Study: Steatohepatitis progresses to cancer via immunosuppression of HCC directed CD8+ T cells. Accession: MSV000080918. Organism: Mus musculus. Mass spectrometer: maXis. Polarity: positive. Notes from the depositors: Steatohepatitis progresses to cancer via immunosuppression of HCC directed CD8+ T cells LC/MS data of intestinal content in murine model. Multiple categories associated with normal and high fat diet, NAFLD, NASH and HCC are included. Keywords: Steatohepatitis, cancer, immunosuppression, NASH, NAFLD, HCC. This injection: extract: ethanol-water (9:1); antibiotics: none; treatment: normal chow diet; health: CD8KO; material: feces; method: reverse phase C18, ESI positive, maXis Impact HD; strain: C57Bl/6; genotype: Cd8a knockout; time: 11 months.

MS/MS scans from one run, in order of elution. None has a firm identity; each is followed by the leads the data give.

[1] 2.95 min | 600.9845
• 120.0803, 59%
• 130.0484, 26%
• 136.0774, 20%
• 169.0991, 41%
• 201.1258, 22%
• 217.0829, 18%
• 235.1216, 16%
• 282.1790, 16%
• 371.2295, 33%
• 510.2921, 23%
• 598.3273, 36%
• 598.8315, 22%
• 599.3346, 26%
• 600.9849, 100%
Not annotated.

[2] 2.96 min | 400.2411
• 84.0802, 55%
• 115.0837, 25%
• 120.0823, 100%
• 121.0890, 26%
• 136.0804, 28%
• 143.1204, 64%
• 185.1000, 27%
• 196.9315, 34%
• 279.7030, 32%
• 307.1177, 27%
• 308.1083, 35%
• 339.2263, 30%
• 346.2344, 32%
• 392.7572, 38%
Small ions: 143.1204 C7H15N2O+, 84.0802 C5H10N+. Commonly read as 84.0802 (lysine or pipecolate immonium), though other structures fit.

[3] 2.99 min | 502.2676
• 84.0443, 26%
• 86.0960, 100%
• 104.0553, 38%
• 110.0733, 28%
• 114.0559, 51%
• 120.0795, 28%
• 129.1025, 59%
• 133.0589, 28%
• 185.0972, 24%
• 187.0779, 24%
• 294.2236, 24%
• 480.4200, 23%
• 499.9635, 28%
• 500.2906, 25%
Tentative composition C24H40NO10+. This ion alone may not settle the call.

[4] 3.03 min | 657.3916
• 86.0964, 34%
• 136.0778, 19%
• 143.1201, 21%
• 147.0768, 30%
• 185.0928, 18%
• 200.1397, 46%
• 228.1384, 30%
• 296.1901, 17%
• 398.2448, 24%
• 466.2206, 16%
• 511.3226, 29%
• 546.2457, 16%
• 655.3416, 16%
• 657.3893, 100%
Small ions: 86.0964 C5H12N+. Commonly read as 86.0964 (leucine or isoleucine immonium), though other structures fit.

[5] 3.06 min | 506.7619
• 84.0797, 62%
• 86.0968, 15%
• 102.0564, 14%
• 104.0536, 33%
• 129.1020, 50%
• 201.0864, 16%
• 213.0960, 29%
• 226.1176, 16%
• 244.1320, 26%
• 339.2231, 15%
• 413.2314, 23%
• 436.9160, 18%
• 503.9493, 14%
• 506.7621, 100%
Small ions: 102.0564 C4H8NO2+, 86.0968 C5H12N+, 84.0797 C5H10N+. Commonly read as 86.0968 (leucine or isoleucine immonium), 84.0797 (lysine or pipecolate immonium), though other structures fit.

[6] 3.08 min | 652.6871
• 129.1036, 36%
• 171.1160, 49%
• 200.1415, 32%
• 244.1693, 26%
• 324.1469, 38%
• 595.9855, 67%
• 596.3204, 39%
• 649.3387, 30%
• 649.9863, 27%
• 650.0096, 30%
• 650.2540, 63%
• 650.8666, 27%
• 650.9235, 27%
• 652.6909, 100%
No annotation.

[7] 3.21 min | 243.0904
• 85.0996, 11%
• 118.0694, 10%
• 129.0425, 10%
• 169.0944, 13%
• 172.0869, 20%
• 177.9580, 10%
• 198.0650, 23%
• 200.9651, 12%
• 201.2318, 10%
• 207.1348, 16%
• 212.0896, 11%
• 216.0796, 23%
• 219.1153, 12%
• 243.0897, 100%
[M+H]+ of C12H10N4O2; best candidate, uncertain: lumichrome, Cc1cc2nc3[nH]c(=O)[nH]c(=O)c3nc2cc1C.

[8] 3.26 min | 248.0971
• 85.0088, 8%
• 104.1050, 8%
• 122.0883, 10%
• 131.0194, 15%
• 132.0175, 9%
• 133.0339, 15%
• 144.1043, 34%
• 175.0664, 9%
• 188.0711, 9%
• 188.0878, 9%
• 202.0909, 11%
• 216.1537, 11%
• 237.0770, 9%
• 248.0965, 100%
Neutral losses: CH2O2 to 202.0909. Small ions: 144.1043 C7H14NO2+.

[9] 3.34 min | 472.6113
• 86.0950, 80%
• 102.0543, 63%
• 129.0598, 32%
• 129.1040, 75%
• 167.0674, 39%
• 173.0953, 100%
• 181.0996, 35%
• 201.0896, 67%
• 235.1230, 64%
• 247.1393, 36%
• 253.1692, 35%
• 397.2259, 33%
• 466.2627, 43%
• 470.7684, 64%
Small ions: 102.0543 C4H8NO2+, 86.0950 C5H12N+. Commonly read as 86.0950 (leucine or isoleucine immonium), though other structures fit.

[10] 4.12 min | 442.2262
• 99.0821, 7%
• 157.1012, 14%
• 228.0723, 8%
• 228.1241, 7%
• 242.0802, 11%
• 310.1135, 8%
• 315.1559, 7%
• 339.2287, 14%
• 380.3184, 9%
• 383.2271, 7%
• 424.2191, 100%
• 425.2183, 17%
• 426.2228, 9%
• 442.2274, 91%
Candidate ion formulas, none certain: C20H37NNaO6S+ (77% of fragment height). Neutral losses: H2O to 424.2191.

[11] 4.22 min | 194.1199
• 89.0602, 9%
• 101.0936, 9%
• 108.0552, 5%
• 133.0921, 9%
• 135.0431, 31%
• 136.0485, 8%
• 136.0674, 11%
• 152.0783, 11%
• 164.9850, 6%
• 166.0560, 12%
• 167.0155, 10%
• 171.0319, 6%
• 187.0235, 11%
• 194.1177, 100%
Ion formula C11H16NO2+; adduct and structure open. A better scan would help confirm this.

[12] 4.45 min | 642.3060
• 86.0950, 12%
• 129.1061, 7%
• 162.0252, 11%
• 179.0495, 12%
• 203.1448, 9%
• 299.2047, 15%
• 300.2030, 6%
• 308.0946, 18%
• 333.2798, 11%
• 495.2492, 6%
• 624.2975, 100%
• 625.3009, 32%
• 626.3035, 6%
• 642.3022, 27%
Candidate ion formulas, none certain: C34H42F2N3O7+ (92% of fragment height); C33H44N3O10+ (84% of fragment height); C30H48N3O10S+ (89% of fragment height). Top candidate: [M+H]+ of C34H41F2N3O7. If C34H42F2N3O7+: fragments: 624.2975 C34H40F2N3O6+, 86.0950 C5H12N+. Neutral losses: H2O to 624.2975.

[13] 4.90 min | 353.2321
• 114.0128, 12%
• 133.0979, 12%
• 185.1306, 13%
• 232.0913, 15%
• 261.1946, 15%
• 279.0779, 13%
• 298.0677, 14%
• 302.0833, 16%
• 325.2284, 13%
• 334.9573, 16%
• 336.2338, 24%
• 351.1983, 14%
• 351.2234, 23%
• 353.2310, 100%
Tentative composition C20H33O5+. A better scan would help confirm this. Some main peaks are unassigned, so the spectrum may be mixed.

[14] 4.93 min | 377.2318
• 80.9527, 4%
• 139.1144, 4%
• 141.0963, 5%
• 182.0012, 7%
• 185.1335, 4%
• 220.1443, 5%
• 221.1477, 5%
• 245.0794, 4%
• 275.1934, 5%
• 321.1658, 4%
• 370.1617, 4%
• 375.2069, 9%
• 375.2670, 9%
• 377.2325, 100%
Unknown.

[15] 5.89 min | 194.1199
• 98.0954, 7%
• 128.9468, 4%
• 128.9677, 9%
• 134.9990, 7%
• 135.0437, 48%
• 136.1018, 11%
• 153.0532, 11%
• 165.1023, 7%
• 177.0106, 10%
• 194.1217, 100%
Candidate ion formulas, none certain: C11H16NO2+ (32% of fragment height).

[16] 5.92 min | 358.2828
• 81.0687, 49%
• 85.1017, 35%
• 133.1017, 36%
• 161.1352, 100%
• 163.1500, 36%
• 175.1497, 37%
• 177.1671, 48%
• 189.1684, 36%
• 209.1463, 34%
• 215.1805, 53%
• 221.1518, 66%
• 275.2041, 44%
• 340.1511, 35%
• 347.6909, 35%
Small ions: 163.1500 C12H19+, 85.1017 C6H13+.

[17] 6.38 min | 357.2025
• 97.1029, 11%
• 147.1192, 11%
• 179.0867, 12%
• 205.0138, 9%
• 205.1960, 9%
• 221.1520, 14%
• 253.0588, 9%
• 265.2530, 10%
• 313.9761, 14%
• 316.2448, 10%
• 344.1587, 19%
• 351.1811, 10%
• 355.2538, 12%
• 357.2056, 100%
Tentative composition C20H30NaO4+. This ion alone may not settle the call.

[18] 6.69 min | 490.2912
• 86.0953, 3% (C5H12N+)
• 104.1070, 31% (C5H14NO+)
• 105.1072, 3%
• 146.9831, 14%
• 184.0751, 6%
• 201.1281, 3%
• 212.0580, 3%
• 285.2422, 11% (C17H33O3+)
• 431.2184, 66% (C19H37NaO7P+)
• 432.2227, 17%
• 453.2517, 3%
• 487.2846, 12%
• 487.7857, 14%
• 490.2911, 100% (C22H46NNaO7P+ (precursor))
Likely the lipid LPC 14:0 (C22H46NO7P, [M+Na]+).

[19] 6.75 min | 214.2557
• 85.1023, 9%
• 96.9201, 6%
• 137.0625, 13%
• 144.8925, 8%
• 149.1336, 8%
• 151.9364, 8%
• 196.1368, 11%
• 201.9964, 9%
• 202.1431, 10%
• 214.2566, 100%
Tentative composition C14H32N+. A better scan would help confirm this.

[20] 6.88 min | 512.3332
• 104.1077, 32% (C5H14NO+)
• 125.0006, 5% (C2H6O4P+)
• 135.0798, 4% (C9H11O+)
• 147.1182, 4% (C11H15+)
• 184.0739, 38% (C5H15NO4P+)
• 185.0777, 6%
• 318.9030, 5%
• 339.2874, 8% (C21H39O3+)
• 355.1494, 3% (C14H28O8P+)
• 395.2862, 4%
• 416.2874, 5%
• 508.4745, 4%
• 510.3964, 4%
• 512.3367, 100% (C24H51NO8P+ (precursor))
Tentative composition C24H51NO8P+.

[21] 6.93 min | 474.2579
• 86.0937, 9%
• 104.1096, 7%
• 159.1143, 8%
• 161.9947, 9%
• 299.2598, 9% (C18H35O3+)
• 311.2557, 15% (C17H36NaO3+)
• 411.0067, 10%
• 430.2914, 7%
• 431.2185, 37% (C19H37NaO7P+)
• 431.7558, 9%
• 432.2113, 11% (C18H36NNaO7P+)
• 447.1773, 8%
• 458.2688, 9%
• 474.2635, 100% (C21H42NNaO7P+ (precursor))
Tentative composition C21H42NNaO7P+. A better scan would help confirm this.

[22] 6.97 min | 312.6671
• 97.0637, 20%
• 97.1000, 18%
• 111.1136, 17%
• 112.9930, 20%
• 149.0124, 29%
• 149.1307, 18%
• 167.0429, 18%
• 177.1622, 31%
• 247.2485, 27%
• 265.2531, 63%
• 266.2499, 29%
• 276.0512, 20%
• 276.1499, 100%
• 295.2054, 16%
Small ions: 97.1000 C7H13+.

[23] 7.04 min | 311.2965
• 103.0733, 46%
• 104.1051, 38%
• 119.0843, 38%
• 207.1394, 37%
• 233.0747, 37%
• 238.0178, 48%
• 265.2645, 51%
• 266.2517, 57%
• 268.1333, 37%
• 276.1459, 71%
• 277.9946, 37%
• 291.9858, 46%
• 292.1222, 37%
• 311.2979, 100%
Ion formula C20H39O2+; adduct and structure open. A better scan would help confirm this. Some main peaks are unassigned, so the spectrum may be mixed.

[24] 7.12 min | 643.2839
• 119.0879, 9% (C9H11+)
• 185.0454, 7% (C8H9O5+)
• 202.0904, 7%
• 265.0107, 8%
• 283.0214, 35%
• 333.2825, 5% (C22H37O2+)
• 361.2730, 8%
• 385.2849, 8%
• 463.2222, 31% (C23H37NaO6P+)
• 479.5851, 5%
• 481.2330, 13% (C23H39NaO7P+)
• 485.2680, 5%
• 554.7982, 5%
• 643.2825, 100% (C29H49NaO12P+ (precursor))
Likely the lipid LPI 20:4 (C29H49O12P, [M+Na]+). This ion alone may not settle the call.

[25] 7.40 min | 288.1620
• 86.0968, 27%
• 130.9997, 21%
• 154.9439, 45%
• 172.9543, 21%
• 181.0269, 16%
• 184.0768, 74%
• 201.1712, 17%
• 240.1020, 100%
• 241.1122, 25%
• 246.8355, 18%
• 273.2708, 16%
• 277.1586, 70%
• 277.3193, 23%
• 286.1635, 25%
Small ions: 86.0968 C5H12N+. Commonly read as 86.0968 (leucine or isoleucine immonium), though other structures fit.

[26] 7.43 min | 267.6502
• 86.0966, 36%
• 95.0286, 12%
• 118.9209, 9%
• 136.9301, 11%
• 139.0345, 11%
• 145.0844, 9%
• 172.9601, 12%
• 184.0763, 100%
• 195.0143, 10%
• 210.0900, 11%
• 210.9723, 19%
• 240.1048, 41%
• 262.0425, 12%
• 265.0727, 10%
Not annotated.

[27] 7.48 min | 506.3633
• 86.0947, 5%
• 104.1079, 35% (C5H14NO+)
• 105.1104, 5%
• 124.9996, 7% (C2H6O4P+)
• 184.0752, 49%
• 185.0752, 6%
• 337.2776, 12% (C21H37O3+)
• 338.2790, 5%
• 354.9589, 3%
• 363.2880, 20% (C23H39O3+)
• 375.0854, 5%
• 496.3423, 4%
• 504.3494, 5%
• 506.3636, 100% (C26H53NO6P+ (precursor))
Likely the lipid LPC O-18:2 (C26H52NO6P, [M+H]+).

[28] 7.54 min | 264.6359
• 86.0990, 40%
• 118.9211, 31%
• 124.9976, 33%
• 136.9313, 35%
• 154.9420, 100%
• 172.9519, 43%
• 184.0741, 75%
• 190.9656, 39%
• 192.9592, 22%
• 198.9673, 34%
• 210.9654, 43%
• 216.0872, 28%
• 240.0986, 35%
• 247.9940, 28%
Likely inorganic or metal-containing ion. A better scan would help confirm this.

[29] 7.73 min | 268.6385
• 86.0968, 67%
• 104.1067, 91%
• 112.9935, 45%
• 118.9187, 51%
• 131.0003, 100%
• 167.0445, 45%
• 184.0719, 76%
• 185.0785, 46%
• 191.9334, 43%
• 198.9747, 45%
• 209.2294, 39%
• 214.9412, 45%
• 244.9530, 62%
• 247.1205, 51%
No confident match or formula.
